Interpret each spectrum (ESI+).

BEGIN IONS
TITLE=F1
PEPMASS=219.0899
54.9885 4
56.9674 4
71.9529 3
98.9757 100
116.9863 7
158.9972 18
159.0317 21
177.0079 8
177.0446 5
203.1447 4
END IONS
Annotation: Reads as metal adduct ion. Retention time: 6.7 min.

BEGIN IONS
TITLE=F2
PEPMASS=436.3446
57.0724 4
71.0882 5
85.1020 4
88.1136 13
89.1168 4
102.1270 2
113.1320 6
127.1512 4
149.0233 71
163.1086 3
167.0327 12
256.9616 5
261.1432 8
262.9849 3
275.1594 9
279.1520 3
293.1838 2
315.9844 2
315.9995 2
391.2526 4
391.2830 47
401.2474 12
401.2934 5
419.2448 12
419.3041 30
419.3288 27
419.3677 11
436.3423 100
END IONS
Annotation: Ion formula C26H46NO4+; adduct and structure open. A better scan would help confirm this. Retention time: 6.7 min.

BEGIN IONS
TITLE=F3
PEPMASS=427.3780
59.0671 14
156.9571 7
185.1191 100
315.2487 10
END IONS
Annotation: Tentative composition C26H51O4+. Retention time: 6.7 min.

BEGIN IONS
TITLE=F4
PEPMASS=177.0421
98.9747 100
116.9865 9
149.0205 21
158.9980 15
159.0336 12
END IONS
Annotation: Reads as metal adduct ion. Retention time: 6.8 min.

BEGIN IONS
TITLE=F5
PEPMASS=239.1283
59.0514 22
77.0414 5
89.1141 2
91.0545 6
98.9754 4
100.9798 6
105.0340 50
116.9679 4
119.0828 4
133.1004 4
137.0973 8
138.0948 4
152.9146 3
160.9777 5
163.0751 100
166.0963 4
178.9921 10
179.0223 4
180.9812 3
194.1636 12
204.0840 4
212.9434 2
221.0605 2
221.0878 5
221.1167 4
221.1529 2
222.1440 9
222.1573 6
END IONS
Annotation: Fragments with one fitting formula: 91.0545 C7H7+. Formula candidates: C13H19O4+ (38% of fragment height). If right, neutral C13H18O4, [M+H]+. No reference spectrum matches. Retention time: 6.9 min.

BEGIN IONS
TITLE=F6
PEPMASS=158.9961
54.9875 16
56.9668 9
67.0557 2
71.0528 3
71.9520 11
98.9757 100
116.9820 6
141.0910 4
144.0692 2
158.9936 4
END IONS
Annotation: Reads as inorganic or metal-containing ion. Retention time: 7.1 min.

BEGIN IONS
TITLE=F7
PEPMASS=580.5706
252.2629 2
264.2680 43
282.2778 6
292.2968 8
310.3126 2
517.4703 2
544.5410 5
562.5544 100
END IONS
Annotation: Tentatively the lipid Cer 37:1;O2 (C37H73NO3, [M+H]+). Retention time: 7.8 min.

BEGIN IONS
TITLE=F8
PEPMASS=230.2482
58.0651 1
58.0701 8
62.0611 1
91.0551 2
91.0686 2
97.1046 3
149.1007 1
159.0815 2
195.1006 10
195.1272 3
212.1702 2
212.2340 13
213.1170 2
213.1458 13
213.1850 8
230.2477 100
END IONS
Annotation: Tentative composition C14H32NO+. Retention time: 7.9 min.

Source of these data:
Material: lipid standards
Run type: standard
Method: reversed phase LC-QTOF
Title: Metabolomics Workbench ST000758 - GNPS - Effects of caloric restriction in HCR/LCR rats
